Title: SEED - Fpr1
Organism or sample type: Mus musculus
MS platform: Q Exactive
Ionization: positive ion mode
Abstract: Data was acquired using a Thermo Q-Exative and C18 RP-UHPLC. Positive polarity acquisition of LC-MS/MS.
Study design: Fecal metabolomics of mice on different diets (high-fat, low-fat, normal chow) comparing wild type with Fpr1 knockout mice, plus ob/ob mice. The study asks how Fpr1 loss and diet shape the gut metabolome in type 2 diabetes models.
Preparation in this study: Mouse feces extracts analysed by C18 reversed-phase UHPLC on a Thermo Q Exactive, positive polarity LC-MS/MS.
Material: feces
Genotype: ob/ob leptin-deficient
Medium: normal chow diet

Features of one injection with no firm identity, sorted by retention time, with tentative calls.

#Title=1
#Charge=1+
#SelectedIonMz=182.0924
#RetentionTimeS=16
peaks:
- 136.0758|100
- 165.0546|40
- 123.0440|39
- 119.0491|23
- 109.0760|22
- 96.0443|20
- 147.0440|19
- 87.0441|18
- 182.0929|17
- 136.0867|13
Ion C8H12N3O2+, likely [M+H]+ of C8H11N3O2; structure open.

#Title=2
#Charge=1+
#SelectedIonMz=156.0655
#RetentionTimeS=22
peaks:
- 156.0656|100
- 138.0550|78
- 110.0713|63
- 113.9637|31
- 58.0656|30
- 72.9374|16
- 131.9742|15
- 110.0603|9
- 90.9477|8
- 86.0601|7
Ion formula C7H10NO3+; adduct and structure open.

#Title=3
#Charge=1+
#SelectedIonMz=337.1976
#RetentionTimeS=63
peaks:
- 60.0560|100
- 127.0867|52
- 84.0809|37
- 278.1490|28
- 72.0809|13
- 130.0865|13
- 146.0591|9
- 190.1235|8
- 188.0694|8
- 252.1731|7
Tentative formulas, best first: C15H25N6O3+ (80% of fragment height). Low-mass fragments fit 130.0865 C6H12NO2+, 127.0867 C6H11N2O+, 84.0809 C5H10N+, 72.0809 C4H10N+. Commonly read as 84.0809 (lysine or pipecolate immonium), though other structures fit.

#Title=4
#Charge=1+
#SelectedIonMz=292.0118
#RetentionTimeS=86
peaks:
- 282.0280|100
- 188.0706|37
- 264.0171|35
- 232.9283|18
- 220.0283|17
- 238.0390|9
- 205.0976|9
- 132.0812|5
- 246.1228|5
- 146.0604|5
Neutral losses: CO to 264.0171.

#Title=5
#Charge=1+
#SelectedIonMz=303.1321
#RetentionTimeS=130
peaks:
- 285.1229|100 C16H17N2O3+ (loss of H2O)
- 303.1331|84 precursor
- 195.0916|77 C13H11N2+
- 86.0965|18 C5H12N+
- 207.0913|11 C14H11N2+ (loss of C2H8O4)
- 286.1266|11
- 72.0810|10 C4H10N+
- 157.1336|9
- 225.1024|8 C14H13N2O+ (loss of C2H6O3)
- 70.0652|7 C4H8N+
[M+H]+ of C16H18N2O4; best candidate, uncertain: Aspergillspin B, OCC(O)C(O)CC(O)c1nccc2c1[nH]c1ccccc12.
Candidates for C16H18N2O4 [M+H]+, with the chance of each: 0.66 Aspergillspin B, OCC(O)C(O)CC(O)c1nccc2c1[nH]c1ccccc12 | 0.34 not listed

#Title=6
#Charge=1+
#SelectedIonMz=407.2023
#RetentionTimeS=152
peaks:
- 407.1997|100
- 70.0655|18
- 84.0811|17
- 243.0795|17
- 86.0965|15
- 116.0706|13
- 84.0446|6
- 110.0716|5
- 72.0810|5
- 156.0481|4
Low-mass fragments fit 116.0706 C5H10NO2+, 86.0965 C5H12N+, 84.0811 C5H10N+, 84.0446 C4H6NO+, 72.0810 C4H10N+, 70.0655 C4H8N+. Commonly read as 86.0965 (leucine or isoleucine immonium), 84.0811 (lysine or pipecolate immonium), 84.0446 (glutamate or glutamine fragment), though other structures fit.

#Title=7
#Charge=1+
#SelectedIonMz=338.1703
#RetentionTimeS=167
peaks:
- 191.1177|100 C11H15N2O+
- 84.0808|38 C5H10N+
- 86.0964|21 C5H12N+
- 70.0655|12 C4H8N+
- 296.1600|12 C14H22N3O4+ (loss of C2H2O)
- 130.0862|10 C6H12NO2+
- 72.0808|9 C4H10N+
- 161.1073|9 C10H13N2+
- 315.8824|7
- 110.0717|7 C5H8N3+
Best ion formula, uncertain: C16H24N3O5+.
Candidates for C16H23N3O5 [M+H]+, with the chance of each: 0.06 Ala-Phe-Thr, CC(N)C(=O)NC(Cc1ccccc1)C(=O)NC(C(=O)O)C(C)O | 0.04 Phe-Ala-Thr, CC(NC(=O)C(N)Cc1ccccc1)C(=O)NC(C(=O)O)C(C)O | 0.03 CNCC(=O)NC(Cc1ccccc1)C(=O)NC(C(=O)O)C(C)O (in silico) | 0.87 not listed

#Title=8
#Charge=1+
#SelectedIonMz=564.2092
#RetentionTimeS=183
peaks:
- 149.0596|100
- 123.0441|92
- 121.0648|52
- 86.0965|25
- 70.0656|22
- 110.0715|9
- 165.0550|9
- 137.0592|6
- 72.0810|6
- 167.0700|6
Low-mass fragments fit 123.0441 C7H7O2+, 121.0648 C8H9O+, 110.0715 C5H8N3+, 86.0965 C5H12N+, 72.0810 C4H10N+, 70.0656 C4H8N+. Commonly read as 86.0965 (leucine or isoleucine immonium), 70.0656 (proline immonium), though other structures fit.

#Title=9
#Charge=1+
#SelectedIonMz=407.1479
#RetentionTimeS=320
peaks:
- 107.0491|100 C7H7O+
- 301.1067|18 C17H17O5+
- 181.0495|13 C9H9O4+
- 407.1482|4 precursor
Ion C24H23O6+, likely [M+H]+ of C24H22O6; structure open.

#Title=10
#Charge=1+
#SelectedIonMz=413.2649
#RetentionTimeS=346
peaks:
- 413.2666|100 precursor
- 355.2617|22
- 337.2524|9 C24H33O+ (loss of H5NaO3)
- 373.2729|5
- 95.0855|3 C7H11+
- 81.0698|3 C6H9+
- 318.1158|2
- 101.1314|2
- 109.1013|2 C8H13+
- 177.0750|2
Tentatively 12-Ketolithocholic acid, CC(CCC(=O)O)C1CCC2C3CCC4CC(O)CCC4(C)C3CC(=O)C12C or a related isomer (C24H38O4, [M+Na]+). Class: Steroids and steroid derivatives.
Candidates for C24H38O4 [M+Na]+, with the chance of each: 0.33 12-Ketolithocholic acid, CC(CCC(=O)O)C1CCC2C3CCC4CC(O)CCC4(C)C3CC(=O)C12C | 0.24 3a,7k-chenodeoxy-cholic-acid, CC(CCC(=O)O)C1CCC2C3C(=O)CC4CC(O)CCC4(C)C3CCC12C | 0.05 7beta-Hydroxy-12-oxo-5beta-cholan-24-oic Acid, CC(CCC(=O)O)C1CCC2C3C(O)CC4CCCCC4(C)C3CC(=O)C12C | 0.05 12alpha-hydroxy-3-oxo-5beta-cholan-24-oate, CC(CCC(=O)O)C1CCC2C3CCC4CC(=O)CCC4(C)C3CC(O)C12C | 0.33 not listed

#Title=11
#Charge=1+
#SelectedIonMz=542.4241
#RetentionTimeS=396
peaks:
- 89.0597|100 C4H9O2+
- 133.0862|54 C6H13O3+
- 71.0857|22 C5H11+
- 57.0704|21 C4H9+
- 85.1013|19 C6H13+
- 177.1127|16 C8H17O4+
- 214.1363|5
- 274.1814|4 C17H24NO2+
- 90.0627|4
- 150.0978|4
Tentatively CCCCCCCCCCCOCCOCCOCCOCCOCCOCCOCCOCCO or a related isomer (C27H56O9, [M+NH4]+). Class: Organooxygen compounds.
Candidates for C27H56O9 [M+NH4]+, with the chance of each: 0.59 CCCCCCCCCCCOCCOCCOCCOCCOCCOCCOCCOCCO | 0.41 not listed

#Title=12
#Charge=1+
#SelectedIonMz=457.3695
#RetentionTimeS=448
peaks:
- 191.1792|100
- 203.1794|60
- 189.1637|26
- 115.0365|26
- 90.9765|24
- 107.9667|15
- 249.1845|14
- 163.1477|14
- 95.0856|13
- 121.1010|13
Tentative formulas, best first: C27H53O3S+ (77% of fragment height). Low-mass fragments fit 163.1477 C12H19+, 121.1010 C9H13+, 95.0856 C7H11+.
